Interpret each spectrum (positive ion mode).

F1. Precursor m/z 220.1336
strong (>30%): 90.0550 [C3H8NO2+] 220.1339 [C13H18NO2+ precursor]
medium (5-30%): 72.0447 [C3H6NO+] 72.0811 [C4H10N+] 107.0492 [C7H7O+] 116.0344 149.0599 [C9H9O2+] 160.1335 175.0867 184.0963 202.1076
weak (<5%): 60.0447 [C2H6NO+] 85.0650 [C5H9O+] 86.0965 [C5H12N+] 98.0236 [C4H4NO2+] 124.0760 [C7H10NO+] 132.1019 [C6H14NO2+] 142.0860 [C7H12NO2+]
-> Ion formula probably C13H18NO2+. This scan alone may not settle the call. It comes off at 38 s.

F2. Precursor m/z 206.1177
strong (>30%): 107.0491 [C7H7O+] 206.1176 [C12H16NO2+ precursor]
medium (5-30%): 146.0601 [C9H8NO+] 149.0596 [C9H9O2+] 188.0704
weak (<5%): 84.0809 [C5H10N+] 100.0758 [C5H10NO+] 162.0538
-> Likely formula C12H15NO2 ([M+H]+, ion C12H16NO2+). It comes off at 38 s.
Candidates, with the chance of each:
N-cyclopropyl-3-(4-hydroxyphenyl)propanamide, O=C(CCc1ccc(O)cc1)NC1CC1 as [M+H]+: 0.43
O=C(CCc1ccc(O)cc1)NCCCO as [M+H-H2O]+ (in silico): 0.03
other: 0.54

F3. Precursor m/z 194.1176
strong (>30%): 135.0439 [C8H7O2+] 194.1174 [C11H16NO2+ precursor]
medium (5-30%): 58.0656 [C3H8N+] 107.0492 [C7H7O+]
-> [M]+ of C11H16NO2; a weak lead is (4-carboxyphenyl)methyl-trimethylazanium, C[N+](C)(C)Cc1ccc(C(=O)O)cc1 or something close to it. It comes off at 38 s.
Candidates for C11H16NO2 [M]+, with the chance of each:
(4-carboxyphenyl)methyl-trimethylazanium, C[N+](C)(C)Cc1ccc(C(=O)O)cc1: 0.50
(3-carboxyphenyl)methyl-trimethylazanium, C[N+](C)(C)Cc1cccc(C(=O)O)c1: 0.06
other: 0.44

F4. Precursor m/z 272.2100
strong (>30%): 72.0811 [C4H10N+] 114.0915 [C6H12NO+] 114.1027 [C5H12N3+] 215.1752 [C11H23N2O2+] 272.2081 [C12H26N5O2+ precursor]
medium (5-30%): 70.0656 [C4H8N+] 84.0811 [C5H10N+] 86.0967 [C5H12N+] 108.1310 112.8987 128.1073 [C7H14NO+] 130.0863 [C6H12NO2+] 142.0867 [C7H12NO2+] 152.0704 171.0768 226.1438
weak (<5%): 184.9492 230.8754
-> Ion formula probably C12H26N5O2+. It comes off at 39 s.

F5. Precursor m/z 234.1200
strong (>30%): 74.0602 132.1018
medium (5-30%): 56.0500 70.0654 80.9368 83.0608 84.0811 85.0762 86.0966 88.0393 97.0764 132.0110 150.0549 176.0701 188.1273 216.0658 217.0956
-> By mass alone: 132.1018 C6H14NO2+, 97.0764 C5H9N2+, 88.0393 C3H6NO2+, 86.0966 C5H12N+, 85.0762 C4H9N2+, 84.0811 C5H10N+, 83.0608 C4H7N2+, 74.0602 C3H8NO+, 70.0654 C4H8N+, 56.0500 C3H6N+. Commonly read as 86.0966 (leucine or isoleucine immonium), though other structures fit. It comes off at 40 s.

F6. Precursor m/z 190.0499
strong (>30%): 130.1226 162.0549 [C9H8NO2+]
medium (5-30%): 86.0964 144.0443 [C9H6NO+] 190.0498 [C10H8NO3+ precursor]
-> Tentatively Kynurenic acid, O=C(O)c1cc(=O)c2ccccc2[nH]1 (C10H7NO3, [M+H]+). Class: Quinolines and derivatives. It comes off at 40 s.
Candidates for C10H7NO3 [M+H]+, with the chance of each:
Kynurenic acid, O=C(O)c1cc(=O)c2ccccc2[nH]1: 0.67
8-hydroxy-2-quinolinecarboxylic acid, O=C(O)c1ccc2cccc(O)c2n1: 0.05
3-Hydroxyquinoline-2-carboxylic acid, O=C(O)c1nc2ccccc2cc1O: 0.03
other: 0.25

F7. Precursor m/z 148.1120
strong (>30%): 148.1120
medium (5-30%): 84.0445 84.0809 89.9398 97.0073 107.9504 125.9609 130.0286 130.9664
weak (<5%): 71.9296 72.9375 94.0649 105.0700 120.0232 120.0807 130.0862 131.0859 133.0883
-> Ion formula C10H14N+; adduct and structure open. May be an in-source fragment. It comes off at 40 s.

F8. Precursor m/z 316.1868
strong (>30%): 84.0811 [C5H10N+] 86.0602 [C4H8NO+] 172.0970 [C8H14NO3+] 189.1229 [C8H17N2O3+]
medium (5-30%): 70.0655 [C4H8N+] 87.0446 [C4H7O2+] 128.0708 [C6H10NO2+] 130.0865 [C6H12NO2+] 133.0318 153.1024 [C8H13N2O+] 154.0864 [C8H12NO2+] 213.1235 [C10H17N2O3+] 316.1861 [C14H26N3O5+ precursor]
weak (<5%): 103.9356 104.0711 [C4H10NO2+] 115.9498 271.1069
-> Likely formula C14H25N3O5 ([M+H]+, ion C14H26N3O5+). This scan alone may not settle the call. It comes off at 41 s.

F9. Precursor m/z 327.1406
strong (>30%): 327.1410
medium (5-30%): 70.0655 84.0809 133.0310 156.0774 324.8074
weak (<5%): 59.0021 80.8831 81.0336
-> By mass alone: 84.0809 C5H10N+, 81.0336 C5H5O+, 70.0655 C4H8N+. Commonly read as 84.0809 (lysine or pipecolate immonium), 70.0655 (proline immonium), though other structures fit. It comes off at 41 s.

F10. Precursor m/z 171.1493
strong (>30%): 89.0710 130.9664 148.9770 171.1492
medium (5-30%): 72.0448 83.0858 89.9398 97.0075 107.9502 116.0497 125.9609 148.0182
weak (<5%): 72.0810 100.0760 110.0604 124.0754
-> Ion formula probably C9H19N2O+. Much of the strong signal is not assigned to this ion. It comes off at 41 s.

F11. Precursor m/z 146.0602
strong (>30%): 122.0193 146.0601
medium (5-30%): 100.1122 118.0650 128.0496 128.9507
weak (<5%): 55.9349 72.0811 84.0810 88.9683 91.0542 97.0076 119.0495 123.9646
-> Ion formula probably C9H8NO+. It comes off at 41 s.

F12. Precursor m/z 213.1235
strong (>30%): 70.0655 [C4H8N+] 116.0706 [C5H10NO2+] 184.0967 [C9H14NO3+] 213.1241 [C10H17N2O3+ precursor]
medium (5-30%): 72.0811 [C4H10N+] 84.0810 [C5H10N+] 86.0965 [C5H12N+] 110.0715 168.0662 [C8H10NO3+] 185.1004 185.1652
weak (<5%): 63.9944 100.1231 118.8571 130.0869 [C6H12NO2+] 140.0716 [C7H10NO2+]
-> [M+H]+ of C10H16N2O3; a weak lead is Pro-Pro, O=C(O)C1CCCN1C(=O)C1CCCN1 or something close to it. Class: Carboxylic acids and derivatives. It comes off at 42 s.
Candidates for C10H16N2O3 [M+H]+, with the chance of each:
Pro-Pro, O=C(O)C1CCCN1C(=O)C1CCCN1: 0.53
other: 0.47

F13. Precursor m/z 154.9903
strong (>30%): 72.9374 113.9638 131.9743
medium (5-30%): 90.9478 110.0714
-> Reads as inorganic or metal-containing ion. It comes off at 42 s.

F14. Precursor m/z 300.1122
strong (>30%): 138.0774 [C5H8N5+] 300.1120 [C11H18N5O3S+ precursor]
medium (5-30%): 70.0655 [C4H8N+] 84.0808 [C5H10N+] 86.0964 [C5H12N+] 121.0508 [C5H5N4+]
weak (<5%): 255.1324
-> Likely formula C11H17N5O3S ([M+H]+, ion C11H18N5O3S+). It comes off at 43 s.
Candidates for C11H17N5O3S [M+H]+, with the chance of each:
CSCC1OC(n2cnc3c2NCN=C3N)C(O)C1O (in silico): 0.19
other: 0.81

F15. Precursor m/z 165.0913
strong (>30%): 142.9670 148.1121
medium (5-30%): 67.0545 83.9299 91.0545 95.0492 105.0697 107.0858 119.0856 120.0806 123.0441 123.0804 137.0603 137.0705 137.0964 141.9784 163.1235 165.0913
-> Precursor loses CO to 137.0964, C2H2O to 123.0804, C3H6 to 123.0441, C2H4O2 to 105.0697. By mass alone: 137.0964 C9H13O+, 137.0603 C8H9O2+, 123.0804 C8H11O+, 123.0441 C7H7O2+, 120.0806 C8H10N+, 119.0856 C9H11+, 107.0858 C8H11+, 105.0697 C8H9+, 95.0492 C6H7O+, 91.0545 C7H7+, 67.0545 C5H7+. Commonly read as 120.0806 (phenylalanine immonium), though other structures fit. It comes off at 43 s.

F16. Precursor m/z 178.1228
strong (>30%): 119.0492 [C8H7O+] 178.1227 [C11H16NO+ precursor]
medium (5-30%): 56.9654 58.0655 [C3H8N+] 91.0544 [C7H7+] 105.0695 [C8H9+] 117.0697 [C9H9+] 132.0447 133.0316 133.0652 [C9H9O+] 134.0965 [C9H12N+] 137.0597 150.0549 150.0907 [C9H12NO+] 154.9422 160.0392 172.9419
weak (<5%): 176.0106
-> Likely formula C11H15NO ([M+H]+, ion C11H16NO+). It comes off at 43 s.

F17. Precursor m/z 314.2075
strong (>30%): 110.0714 [C5H8N3+] 156.0771 [C6H10N3O2+] 314.2076 [C15H28N3O4+ precursor]
medium (5-30%): 70.0653 [C4H8N+] 84.0809 [C5H10N+] 95.0604 [C5H7N2+] 268.1665 [C13H22N3O3+]
weak (<5%): 215.1378
-> Likely formula C15H27N3O4 ([M+H]+, ion C15H28N3O4+). This scan alone may not settle the call. It comes off at 44 s.

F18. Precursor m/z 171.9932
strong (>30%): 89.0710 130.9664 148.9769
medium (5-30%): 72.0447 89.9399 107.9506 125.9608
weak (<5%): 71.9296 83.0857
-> Reads as inorganic or metal-containing ion. It comes off at 44 s.

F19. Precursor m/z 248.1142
strong (>30%): 248.1138 [C11H14N5O2+ precursor]
medium (5-30%): 70.0653 [C4H8N+] 112.0864 [C5H10N3+] 230.1033 [C11H12N5O+]
weak (<5%): 84.0808 [C5H10N+] 113.0651 175.0572 192.9097 215.0803 [C10H9N5O+•] 217.0944 222.7608
-> Likely formula C11H13N5O2 ([M+H]+, ion C11H14N5O2+). This scan alone may not settle the call. It comes off at 44 s.
Candidates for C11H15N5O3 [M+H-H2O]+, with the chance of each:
Galidesivir, N=c1[nH]cnc2c(C3NC(CO)C(O)C3O)c[nH]c12: 0.10
other: 0.90

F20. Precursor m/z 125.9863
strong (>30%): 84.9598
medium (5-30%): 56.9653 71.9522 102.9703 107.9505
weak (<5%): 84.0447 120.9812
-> Likely calcium adduct ion: CaC3H4NO2+. It comes off at 46 s.

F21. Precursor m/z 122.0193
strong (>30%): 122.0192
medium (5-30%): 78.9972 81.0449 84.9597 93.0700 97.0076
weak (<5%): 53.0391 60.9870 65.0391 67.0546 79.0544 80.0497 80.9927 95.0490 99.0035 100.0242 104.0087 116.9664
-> Precursor loses H2O to 104.0087. It comes off at 46 s.

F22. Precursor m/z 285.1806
strong (>30%): 84.0810 [C5H10N+] 110.0710 126.0913 [C7H12NO+] 156.0768 285.1773
medium (5-30%): 69.0703 [C5H9+] 70.0655 [C4H8N+] 86.0968 [C5H12N+] 95.0605 [C5H7N2+] 128.1071 [C7H14NO+] 154.1223 [C9H16NO+] 236.0929 238.1906 239.1759 [C13H23N2O2+] 271.9921
weak (<5%): 54.0342 [C3H4N+] 98.0599 [C5H8NO+]
-> Ion formula probably C14H25N2O4+. It comes off at 47 s.

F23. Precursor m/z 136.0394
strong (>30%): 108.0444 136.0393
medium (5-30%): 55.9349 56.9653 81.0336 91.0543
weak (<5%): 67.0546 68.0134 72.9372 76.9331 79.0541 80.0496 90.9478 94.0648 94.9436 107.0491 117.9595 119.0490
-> Ion formula probably C7H6NO2+. It comes off at 48 s.

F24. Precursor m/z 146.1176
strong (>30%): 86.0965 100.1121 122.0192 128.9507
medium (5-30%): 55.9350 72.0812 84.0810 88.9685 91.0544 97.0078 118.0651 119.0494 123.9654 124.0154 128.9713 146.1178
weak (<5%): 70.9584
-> Ion formula C7H16NO2+; adduct and structure open. Much of the strong signal is not assigned to this ion. It comes off at 50 s.

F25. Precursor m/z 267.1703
strong (>30%): 72.0811 [C4H10N+] 137.0599 [C8H9O2+] 250.1436 [C14H20NO3+] 267.1692 [C14H23N2O3+ precursor]
medium (5-30%): 84.0809 [C5H10N+] 112.0865 122.0716 179.0701 [C10H11O3+]
weak (<5%): 71.9532 174.1815 232.9145
-> Likely COc1cc(CCC(=O)NCCCCN)ccc1O (C14H22N2O3, [M+H]+). Class: Phenols. It comes off at 51 s.
Candidates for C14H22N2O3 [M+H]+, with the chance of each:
COc1cc(CCC(=O)NCCCCN)ccc1O: 0.76
other: 0.24

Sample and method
Organism: Mus musculus
Mass spectrometer: Q Exactive
Study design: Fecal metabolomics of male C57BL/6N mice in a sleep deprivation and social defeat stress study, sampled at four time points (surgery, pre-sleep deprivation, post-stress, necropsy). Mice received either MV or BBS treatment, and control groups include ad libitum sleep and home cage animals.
Run details: sleep: ad libitum; time: post stress; treatment: MV; material: stool; method: C18 reverse phase, positive mode, Q Exactive; extract: methanol-water (1:1); latitude and longitude as deposited: 42.06 N, 87.67 W; strain: C57BL/6N
Project: ONR Primary - Stool
MassIVE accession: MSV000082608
